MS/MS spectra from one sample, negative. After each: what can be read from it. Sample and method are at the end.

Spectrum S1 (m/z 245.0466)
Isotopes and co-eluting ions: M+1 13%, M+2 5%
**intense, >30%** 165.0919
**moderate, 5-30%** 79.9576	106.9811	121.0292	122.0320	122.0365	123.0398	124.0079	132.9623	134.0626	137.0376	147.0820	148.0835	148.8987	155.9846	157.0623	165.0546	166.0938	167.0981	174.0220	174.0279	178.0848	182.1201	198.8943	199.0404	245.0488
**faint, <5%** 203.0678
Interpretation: Ion formula probably C10H13O5S-. A better scan would help confirm this. RT = 211 s CE 15.
Peak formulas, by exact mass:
  245.0488 = precursor
  165.0919 = C10H13O2- (SO3 lost)
  165.0546 = C9H9O3- (CH4O2S lost)
  147.0820 = C10H11O- (H2O4S lost)
  121.0292 = C7H5O2- (C3H8O3S lost)
  106.9811 = C2H3O3S- (C8H10O2 lost)

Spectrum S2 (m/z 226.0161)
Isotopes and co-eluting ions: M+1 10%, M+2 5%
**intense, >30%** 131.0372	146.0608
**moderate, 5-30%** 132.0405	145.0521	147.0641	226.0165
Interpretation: Ion C9H8NO4S-, likely [M-H]- of C9H9NO4S; structure open. RT = 214 s CE 15.
Candidates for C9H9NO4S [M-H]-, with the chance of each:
  Cn1ccc2cc(OS(=O)(=O)O)ccc21 (in silico): 0.08
  Cn1cc(OS(=O)(=O)O)c2ccccc21 (in silico): 0.04
  none of these: 0.88
Peak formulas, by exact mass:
  226.0165 = precursor
  146.0608 = C9H8NO- (SO3 lost)

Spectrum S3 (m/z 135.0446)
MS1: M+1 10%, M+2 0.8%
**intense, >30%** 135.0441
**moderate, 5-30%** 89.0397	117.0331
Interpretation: Composition C8H7O2-; not identified further. Likely class: Benzene and substituted derivatives. A better scan would help confirm this. RT = 212 s CE 15.
Peak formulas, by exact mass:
  135.0441 = precursor
  89.0397 = C7H5- (CH2O2 lost)

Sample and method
Acquired on: Waters SYNAPT G2-S
